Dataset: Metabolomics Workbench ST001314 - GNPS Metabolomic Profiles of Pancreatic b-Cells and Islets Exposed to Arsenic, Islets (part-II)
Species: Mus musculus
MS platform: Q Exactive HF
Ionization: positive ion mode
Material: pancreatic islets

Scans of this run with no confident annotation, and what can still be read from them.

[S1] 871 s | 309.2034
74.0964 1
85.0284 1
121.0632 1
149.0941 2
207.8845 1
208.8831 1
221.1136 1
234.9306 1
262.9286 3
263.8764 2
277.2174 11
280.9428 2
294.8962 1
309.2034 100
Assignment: No confident formula. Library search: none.

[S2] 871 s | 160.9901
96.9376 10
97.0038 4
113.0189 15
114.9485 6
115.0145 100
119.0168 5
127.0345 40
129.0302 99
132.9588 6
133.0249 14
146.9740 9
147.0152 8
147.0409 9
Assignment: Likely magnesium adduct ion: MgC7H5OS+.

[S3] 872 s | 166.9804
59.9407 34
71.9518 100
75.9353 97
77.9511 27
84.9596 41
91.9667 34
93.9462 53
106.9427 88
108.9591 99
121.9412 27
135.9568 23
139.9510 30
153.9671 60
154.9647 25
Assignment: Likely inorganic or metal-containing ion.

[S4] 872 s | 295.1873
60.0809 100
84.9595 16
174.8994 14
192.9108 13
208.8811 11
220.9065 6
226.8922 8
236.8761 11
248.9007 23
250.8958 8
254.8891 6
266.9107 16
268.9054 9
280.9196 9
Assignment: Ion formula probably C12H27N2O6+. This spectrum alone may not be enough to confirm it.

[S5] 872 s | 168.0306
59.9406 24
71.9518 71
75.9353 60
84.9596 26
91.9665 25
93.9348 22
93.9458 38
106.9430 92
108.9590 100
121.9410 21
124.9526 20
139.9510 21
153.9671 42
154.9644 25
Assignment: Likely inorganic or metal-containing ion.

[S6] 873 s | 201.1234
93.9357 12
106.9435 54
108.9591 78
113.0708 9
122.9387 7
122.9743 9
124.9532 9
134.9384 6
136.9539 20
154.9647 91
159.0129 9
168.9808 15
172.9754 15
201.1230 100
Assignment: Likely inorganic or metal-containing ion.

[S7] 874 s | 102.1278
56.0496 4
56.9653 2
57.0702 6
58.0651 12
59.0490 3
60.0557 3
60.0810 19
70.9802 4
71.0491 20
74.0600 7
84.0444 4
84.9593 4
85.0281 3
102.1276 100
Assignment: Precursor loses C3H6 to 60.0810, C2H7N to 57.0702. The ion is C6H16N+.

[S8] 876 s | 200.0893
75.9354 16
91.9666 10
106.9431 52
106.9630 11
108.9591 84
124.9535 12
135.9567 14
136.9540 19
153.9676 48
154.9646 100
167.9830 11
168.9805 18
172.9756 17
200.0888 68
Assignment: Likely inorganic or metal-containing ion.

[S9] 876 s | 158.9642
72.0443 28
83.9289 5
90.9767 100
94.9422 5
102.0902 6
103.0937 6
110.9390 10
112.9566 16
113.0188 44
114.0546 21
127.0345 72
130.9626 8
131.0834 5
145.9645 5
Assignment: No confident formula. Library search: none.

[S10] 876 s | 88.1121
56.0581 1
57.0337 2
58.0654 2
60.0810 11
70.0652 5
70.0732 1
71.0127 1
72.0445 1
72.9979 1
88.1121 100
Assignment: Precursor loses C2H4 to 60.0810. C5H14N+; most likely C5H13N as [M+H]+. No structure assigned. Likely class: Organonitrogen compounds.
Ranked candidates for C5H13N [M+H]+: N-ethylpropan-1-amine, CCCNCC: 0.19; N,N-Diethylmethylamine, CCN(C)CC: 0.10; N-ethylpropan-2-amine, CCNC(C)C: 0.04; Isoamylamine, CC(C)CCN: 0.04; Pentylamine, CCCCCN: 0.04; not listed: 0.59

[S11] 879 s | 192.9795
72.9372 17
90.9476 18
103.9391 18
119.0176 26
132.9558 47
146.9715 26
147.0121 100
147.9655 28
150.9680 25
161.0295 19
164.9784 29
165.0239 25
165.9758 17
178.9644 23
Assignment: Likely inorganic or metal-containing ion.

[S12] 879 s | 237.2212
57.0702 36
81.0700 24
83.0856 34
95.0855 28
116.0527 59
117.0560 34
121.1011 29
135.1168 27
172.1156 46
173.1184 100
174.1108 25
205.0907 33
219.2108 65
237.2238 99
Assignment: Precursor loses H2O to 219.2108. No confident formula. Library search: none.

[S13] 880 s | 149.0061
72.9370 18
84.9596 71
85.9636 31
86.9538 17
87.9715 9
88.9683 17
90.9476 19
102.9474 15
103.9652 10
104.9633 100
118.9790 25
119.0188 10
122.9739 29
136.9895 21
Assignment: Likely inorganic or metal-containing ion.

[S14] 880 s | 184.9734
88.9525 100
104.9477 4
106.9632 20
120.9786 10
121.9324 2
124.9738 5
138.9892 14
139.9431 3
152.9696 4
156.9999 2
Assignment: Likely inorganic or metal-containing ion.

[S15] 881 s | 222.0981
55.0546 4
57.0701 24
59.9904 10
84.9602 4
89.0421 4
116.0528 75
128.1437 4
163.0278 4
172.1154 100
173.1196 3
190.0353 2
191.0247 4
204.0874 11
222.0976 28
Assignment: Precursor loses H2O to 204.0874. [M+H]+ of C9H19NOS2; best candidate, uncertain: hydroxy N,N-dibutylcarbamodithioate, CCCCN(CCCC)C(=S)SO. Likely class: Organonitrogen compounds.
Ranked candidates for C9H19NOS2 [M+H]+: hydroxy N,N-dibutylcarbamodithioate, CCCCN(CCCC)C(=S)SO: 0.60; not listed: 0.40

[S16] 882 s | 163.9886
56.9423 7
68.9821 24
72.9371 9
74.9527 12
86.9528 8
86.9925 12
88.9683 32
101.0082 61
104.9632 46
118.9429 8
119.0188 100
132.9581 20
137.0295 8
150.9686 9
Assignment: Likely inorganic or metal-containing ion.

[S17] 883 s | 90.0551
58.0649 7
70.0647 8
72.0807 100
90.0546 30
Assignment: Ion formula probably C3H8NO2+.

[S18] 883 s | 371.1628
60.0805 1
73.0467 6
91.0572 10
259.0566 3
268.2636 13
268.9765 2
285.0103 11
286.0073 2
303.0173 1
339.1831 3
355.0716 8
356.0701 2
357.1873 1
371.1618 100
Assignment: Likely metal adduct ion.

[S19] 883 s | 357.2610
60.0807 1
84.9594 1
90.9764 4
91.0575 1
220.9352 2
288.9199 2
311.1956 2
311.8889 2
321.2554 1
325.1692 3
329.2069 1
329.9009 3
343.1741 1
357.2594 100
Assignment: The ion is C18H38NaO5+. Another ion of the same compound would help confirm this.

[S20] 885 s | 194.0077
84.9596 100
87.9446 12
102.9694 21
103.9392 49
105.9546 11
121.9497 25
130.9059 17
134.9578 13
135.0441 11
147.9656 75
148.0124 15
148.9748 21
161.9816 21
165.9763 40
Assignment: Likely inorganic or metal-containing ion.

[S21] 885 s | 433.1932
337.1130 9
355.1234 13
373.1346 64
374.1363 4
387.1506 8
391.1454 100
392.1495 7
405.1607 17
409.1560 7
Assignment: Precursor loses C2H4 to 405.1607, C3H6 to 391.1454. No confident formula. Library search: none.

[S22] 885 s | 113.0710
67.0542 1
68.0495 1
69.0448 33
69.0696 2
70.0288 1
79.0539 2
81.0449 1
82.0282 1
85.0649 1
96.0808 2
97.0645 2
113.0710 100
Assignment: [M+H]+ of C5H8N2O; best candidate, uncertain: OCCn1ccnc1.
Ranked candidates for C5H8N2O [M+H]+: OCCn1ccnc1: 0.59; not listed: 0.41

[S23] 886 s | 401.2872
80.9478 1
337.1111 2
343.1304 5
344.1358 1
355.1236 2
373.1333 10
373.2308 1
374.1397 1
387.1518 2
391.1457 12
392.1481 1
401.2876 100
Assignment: The ion is C20H42NaO6+. Another ion of the same compound would help confirm this.

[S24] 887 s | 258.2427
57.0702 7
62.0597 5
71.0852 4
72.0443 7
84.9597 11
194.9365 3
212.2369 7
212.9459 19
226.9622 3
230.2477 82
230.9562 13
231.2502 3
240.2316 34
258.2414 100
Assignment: Precursor loses H2O to 240.2316, CO to 230.2477. C15H32NO2+; most likely C15H31NO2 as [M+H]+. No structure assigned.
Ranked candidates for C15H31NO2 [M+H]+: CCCCCCCCCCCCN(C=O)CCO (in silico): 0.20; not listed: 0.80

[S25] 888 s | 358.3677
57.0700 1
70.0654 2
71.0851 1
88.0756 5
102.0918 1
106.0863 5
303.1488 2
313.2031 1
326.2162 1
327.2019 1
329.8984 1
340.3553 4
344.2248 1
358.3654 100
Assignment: No confident formula. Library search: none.

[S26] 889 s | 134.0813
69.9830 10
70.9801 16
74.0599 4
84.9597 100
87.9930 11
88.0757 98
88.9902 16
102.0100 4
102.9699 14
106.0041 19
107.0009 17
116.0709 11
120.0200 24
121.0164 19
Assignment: Precursor loses H2O to 116.0709, CH2O2 to 88.0757. C5H12NO3+; most likely C5H11NO3 as [M+H]+. No structure assigned. Much of the strong signal is not assigned to this ion.

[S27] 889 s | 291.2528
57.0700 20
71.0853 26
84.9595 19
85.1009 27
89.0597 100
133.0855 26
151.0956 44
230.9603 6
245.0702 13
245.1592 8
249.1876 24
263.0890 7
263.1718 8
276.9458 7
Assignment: C16H35O4+; most likely C16H34O4 as [M+H]+. No structure assigned. Likely class: Organooxygen compounds. This scan alone may not settle the call.
Ranked candidates for C16H34O4 [M+H]+: 2-[2-(2-decoxyethoxy)ethoxy]ethanol, CCCCCCCCCCOCCOCCOCCO: 0.39; not listed: 0.61

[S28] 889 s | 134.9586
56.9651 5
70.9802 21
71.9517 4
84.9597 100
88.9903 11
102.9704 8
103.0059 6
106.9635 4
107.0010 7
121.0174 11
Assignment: Likely inorganic or metal-containing ion.

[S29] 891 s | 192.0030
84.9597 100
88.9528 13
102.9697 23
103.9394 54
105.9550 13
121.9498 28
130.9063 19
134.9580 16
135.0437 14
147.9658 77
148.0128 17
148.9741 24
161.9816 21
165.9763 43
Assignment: Likely inorganic or metal-containing ion.
